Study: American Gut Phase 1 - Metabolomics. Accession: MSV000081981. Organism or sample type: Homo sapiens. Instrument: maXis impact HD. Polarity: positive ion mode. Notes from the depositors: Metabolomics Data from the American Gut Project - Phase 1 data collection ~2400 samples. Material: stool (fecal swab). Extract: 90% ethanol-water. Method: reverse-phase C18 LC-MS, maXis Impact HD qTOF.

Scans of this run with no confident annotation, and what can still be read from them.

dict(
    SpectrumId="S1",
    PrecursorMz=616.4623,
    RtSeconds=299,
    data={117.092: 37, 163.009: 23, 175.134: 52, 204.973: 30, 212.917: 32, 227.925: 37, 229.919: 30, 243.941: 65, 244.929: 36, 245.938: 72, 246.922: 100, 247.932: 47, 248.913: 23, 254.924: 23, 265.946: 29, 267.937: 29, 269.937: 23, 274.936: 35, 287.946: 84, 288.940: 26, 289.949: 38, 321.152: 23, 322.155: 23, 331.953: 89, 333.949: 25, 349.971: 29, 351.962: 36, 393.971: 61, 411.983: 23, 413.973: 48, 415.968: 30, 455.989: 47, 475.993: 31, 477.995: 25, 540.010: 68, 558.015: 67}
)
Ion formula probably C30H66NO11+. A better scan would help confirm this. Much of the strong signal is not assigned to this ion.

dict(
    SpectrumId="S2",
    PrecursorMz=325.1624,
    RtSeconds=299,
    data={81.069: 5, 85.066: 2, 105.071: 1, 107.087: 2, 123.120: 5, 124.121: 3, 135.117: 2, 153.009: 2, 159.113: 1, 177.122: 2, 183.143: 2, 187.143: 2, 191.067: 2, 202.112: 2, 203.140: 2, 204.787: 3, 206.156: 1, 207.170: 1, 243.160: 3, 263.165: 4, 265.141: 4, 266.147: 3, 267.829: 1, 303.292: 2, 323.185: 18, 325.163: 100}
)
Ion formula probably C15H26NaO6+. A better scan would help confirm this.

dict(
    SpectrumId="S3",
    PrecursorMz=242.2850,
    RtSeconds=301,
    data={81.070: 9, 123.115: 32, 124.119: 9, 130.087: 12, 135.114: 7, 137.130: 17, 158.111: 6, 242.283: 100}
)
Ion formula probably C16H36N+.

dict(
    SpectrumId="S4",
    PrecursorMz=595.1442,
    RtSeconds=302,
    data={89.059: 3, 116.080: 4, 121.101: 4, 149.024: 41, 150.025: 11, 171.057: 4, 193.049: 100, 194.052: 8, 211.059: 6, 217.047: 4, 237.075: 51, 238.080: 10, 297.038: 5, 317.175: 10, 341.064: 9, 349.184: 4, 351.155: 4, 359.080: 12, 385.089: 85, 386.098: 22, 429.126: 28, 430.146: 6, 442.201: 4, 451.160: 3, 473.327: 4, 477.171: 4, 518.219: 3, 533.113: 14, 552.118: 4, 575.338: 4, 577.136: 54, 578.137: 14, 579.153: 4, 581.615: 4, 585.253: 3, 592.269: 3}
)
Tentatively O=C(O)c1ccc(C(=O)OCCOC(=O)c2ccc(C(=O)OCCOC(=O)c3ccc(C(=O)OCCO)cc3)cc2)cc1 (C30H26O13, [M+H]+).
Annotated peaks: 193.049 C10H9O4+ | 211.059 C10H11O5+ | 237.075 C12H13O5+ | 297.038 C16H9O6+ | 341.064 C18H13O7+ | 385.089 C20H17O8+ | 386.098 C20H18O8+• | 577.136 C30H25O12+ (H2O lost)
Ranked candidates for C30H26O13 [M+H]+: 0.59 O=C(O)c1ccc(C(=O)OCCOC(=O)c2ccc(C(=O)OCCOC(=O)c3ccc(C(=O)OCCO)cc3)cc2)cc1 | 0.41 other

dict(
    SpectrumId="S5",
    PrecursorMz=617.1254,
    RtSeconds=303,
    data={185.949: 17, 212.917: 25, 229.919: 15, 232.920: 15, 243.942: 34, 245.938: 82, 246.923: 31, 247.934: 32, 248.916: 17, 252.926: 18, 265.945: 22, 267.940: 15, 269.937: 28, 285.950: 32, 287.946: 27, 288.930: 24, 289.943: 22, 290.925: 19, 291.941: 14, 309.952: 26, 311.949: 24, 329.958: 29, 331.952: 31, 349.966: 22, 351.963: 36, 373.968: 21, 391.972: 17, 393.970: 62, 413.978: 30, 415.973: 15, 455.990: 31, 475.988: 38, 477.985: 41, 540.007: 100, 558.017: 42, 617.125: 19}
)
Ion formula C30H26NaO13+; adduct and structure open. This ion alone may not settle the call. Much of the strong signal is not assigned to this ion.

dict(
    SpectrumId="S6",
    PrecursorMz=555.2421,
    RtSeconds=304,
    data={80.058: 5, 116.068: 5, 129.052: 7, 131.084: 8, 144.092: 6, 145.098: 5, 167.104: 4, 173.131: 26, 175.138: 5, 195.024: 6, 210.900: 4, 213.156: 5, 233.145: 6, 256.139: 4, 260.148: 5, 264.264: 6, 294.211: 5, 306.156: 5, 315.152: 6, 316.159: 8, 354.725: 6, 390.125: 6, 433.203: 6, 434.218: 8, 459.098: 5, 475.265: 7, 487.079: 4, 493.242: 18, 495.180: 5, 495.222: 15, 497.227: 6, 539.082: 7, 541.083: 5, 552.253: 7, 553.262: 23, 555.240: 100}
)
Ion formula probably C25H40NaO12+. A better scan would help confirm this.

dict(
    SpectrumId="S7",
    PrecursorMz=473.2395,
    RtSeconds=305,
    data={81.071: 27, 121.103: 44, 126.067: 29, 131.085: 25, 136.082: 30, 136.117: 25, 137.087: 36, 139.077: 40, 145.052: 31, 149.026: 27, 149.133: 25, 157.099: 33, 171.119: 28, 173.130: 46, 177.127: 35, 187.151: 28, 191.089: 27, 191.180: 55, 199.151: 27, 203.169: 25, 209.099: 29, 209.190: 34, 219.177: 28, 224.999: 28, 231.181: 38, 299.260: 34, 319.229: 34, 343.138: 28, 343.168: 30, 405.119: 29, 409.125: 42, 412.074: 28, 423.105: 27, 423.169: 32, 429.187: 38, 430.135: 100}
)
Ion formula probably C23H37O10+. A better scan would help confirm this.

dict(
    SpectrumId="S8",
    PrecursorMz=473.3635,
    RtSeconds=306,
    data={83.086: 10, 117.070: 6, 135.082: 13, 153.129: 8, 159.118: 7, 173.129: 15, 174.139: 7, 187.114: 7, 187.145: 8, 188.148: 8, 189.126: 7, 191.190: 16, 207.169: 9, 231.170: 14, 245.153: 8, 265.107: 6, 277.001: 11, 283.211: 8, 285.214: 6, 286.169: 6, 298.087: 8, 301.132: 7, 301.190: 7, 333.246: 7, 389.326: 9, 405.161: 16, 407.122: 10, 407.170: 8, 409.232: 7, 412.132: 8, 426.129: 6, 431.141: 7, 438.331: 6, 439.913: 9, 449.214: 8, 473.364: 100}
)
Ion formula probably C30H49O4+.
